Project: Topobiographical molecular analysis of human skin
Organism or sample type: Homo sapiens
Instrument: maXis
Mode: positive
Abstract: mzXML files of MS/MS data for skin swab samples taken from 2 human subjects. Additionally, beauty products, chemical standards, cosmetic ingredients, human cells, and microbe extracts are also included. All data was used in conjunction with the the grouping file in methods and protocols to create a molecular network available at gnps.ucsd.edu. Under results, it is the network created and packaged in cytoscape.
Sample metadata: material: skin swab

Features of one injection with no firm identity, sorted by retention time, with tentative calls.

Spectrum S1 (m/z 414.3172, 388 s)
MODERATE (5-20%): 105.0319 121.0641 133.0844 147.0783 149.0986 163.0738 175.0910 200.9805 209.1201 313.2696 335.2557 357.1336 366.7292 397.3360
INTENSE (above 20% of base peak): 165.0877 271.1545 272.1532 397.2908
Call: Tentative composition C23H44NO5+. A better scan would help confirm this. Estimated probability 0.69.
Fragment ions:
- 397.2908: C23H41O5+
- 335.2557: C21H35O3+
- 313.2696: C19H37O3+
- 271.1545: C14H23O5+
- 163.0738: C10H11O2+
- 147.0783: C10H11O+
- 121.0641: C8H9O+
- 105.0319: C7H5O+

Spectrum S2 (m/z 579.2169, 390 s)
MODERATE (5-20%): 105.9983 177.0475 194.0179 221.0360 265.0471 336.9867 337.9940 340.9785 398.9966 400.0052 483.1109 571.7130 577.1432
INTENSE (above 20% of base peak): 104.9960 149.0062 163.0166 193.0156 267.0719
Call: Tentative composition C32H35O10+. Class: Benzene and substituted derivatives. A better scan would help confirm this. Estimated probability 0.74.
Fragment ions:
- 267.0719: C9H15O9+
- 265.0471: C16H9O4+
- 149.0062: C4H5O6+

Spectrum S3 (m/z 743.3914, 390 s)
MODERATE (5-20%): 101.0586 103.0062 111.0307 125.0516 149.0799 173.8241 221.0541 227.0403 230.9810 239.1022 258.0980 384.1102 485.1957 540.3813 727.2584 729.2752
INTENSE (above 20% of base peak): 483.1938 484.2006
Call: Probably PI 25:1;O2, C34H63O15P, as [M+H]+. A better scan would help confirm this. Estimated probability 0.77.
Fragment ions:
- 483.1938: C20H36O11P+
- 239.1022: C9H20O5P+
- 227.0403: C6H11O9+
- 221.0541: C8H14O5P+
- 149.0799: C6H13O4+
- 101.0586: C5H9O2+
